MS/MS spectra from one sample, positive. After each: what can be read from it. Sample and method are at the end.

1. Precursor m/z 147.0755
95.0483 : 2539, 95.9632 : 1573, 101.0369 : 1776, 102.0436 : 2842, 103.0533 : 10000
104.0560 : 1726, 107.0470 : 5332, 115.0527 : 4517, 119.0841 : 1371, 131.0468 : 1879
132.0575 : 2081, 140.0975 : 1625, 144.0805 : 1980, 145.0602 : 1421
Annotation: Best ion formula, uncertain: C5H11N2O3+. A better scan would help confirm this. Some main peaks are unassigned, so the spectrum may be mixed. Observed at 389 s.

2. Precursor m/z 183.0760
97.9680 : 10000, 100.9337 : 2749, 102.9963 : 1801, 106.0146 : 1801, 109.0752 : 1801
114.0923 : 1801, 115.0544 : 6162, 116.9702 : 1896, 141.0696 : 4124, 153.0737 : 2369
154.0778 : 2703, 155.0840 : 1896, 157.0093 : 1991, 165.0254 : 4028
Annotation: Losses from the precursor: C2H2O3 to 109.0752. By mass alone: 114.0923 C6H12NO+. Observed at 413 s.

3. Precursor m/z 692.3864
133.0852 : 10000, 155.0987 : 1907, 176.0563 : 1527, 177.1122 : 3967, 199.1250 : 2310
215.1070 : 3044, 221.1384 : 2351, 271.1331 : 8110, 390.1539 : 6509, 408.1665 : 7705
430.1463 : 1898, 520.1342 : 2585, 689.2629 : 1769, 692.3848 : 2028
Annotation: Best ion formula, uncertain: C33H58NO14+. A better scan would help confirm this. Observed at 386 s.
Peak assignments: 692.3848: C33H58NO14+ (precursor); 408.1665: C13H30NO13+; 390.1539: C13H28NO12+; 271.1331: C17H19O3+; 221.1384: C10H21O5+; 215.1070: C14H15O2+; 176.0563: C6H10NO5+

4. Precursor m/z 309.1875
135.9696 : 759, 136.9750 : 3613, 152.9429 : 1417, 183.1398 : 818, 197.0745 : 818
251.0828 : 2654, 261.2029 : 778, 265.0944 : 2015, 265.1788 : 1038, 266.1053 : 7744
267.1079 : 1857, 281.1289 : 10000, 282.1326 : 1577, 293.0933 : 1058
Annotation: Unassigned. Observed at 605 s.

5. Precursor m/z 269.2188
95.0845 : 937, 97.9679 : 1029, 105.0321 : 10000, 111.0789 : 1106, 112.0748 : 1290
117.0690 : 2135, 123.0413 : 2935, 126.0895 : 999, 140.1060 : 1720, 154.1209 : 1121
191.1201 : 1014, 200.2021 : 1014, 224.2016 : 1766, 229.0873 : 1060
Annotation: Ranked ion formulas (unconfirmed): C15H29N2O2+, score 0.45. Observed at 481 s.

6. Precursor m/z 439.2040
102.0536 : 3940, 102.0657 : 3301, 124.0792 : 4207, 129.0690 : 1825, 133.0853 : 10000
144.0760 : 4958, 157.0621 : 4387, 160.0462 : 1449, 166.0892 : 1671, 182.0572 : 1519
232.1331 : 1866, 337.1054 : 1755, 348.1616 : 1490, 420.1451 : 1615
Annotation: Ion C21H31N2O8+, likely [M+H]+ of C21H30N2O8; structure open. A better scan would help confirm this. Observed at 376 s.
Peak assignments: 348.1616: C15H26NO8+; 232.1331: C14H18NO2+; 182.0572: C12H8NO+; 157.0621: C11H9O+; 129.0690: C10H9+; 102.0536: C4H8NO2+
Chance of each structure for C21H30N2O8 [M+H]+: COc1cccc2c1C(=O)OC(C(CC(C)C)NC(=O)C(O)C(O)C(N)CC(=O)O)C2, p=18%; other, p=82%

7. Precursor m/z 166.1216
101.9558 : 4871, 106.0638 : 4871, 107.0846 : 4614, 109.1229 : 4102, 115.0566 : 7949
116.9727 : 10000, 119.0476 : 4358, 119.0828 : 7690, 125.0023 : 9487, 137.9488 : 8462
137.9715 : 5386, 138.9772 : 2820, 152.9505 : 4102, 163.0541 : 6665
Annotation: Best ion formula, uncertain: C10H16NO+. Some main peaks are unassigned, so the spectrum may be mixed. Observed at 696 s.

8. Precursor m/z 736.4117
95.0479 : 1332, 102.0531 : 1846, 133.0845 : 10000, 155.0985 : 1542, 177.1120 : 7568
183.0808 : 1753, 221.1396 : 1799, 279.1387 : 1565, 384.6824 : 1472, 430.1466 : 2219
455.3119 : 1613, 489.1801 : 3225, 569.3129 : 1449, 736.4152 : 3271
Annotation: By mass alone: 102.0531 C4H8NO2+. Observed at 392 s.

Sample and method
Source: Photorhabdus or Xenorhabdus
Acquired on: impact
Preparation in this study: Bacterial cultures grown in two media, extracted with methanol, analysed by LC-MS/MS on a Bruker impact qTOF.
Material: bacterial culture extract
Method: Bruker impact qTOF LC-MS/MS
Extract: methanol
Dataset: PhotoXeno Thai screen
Repository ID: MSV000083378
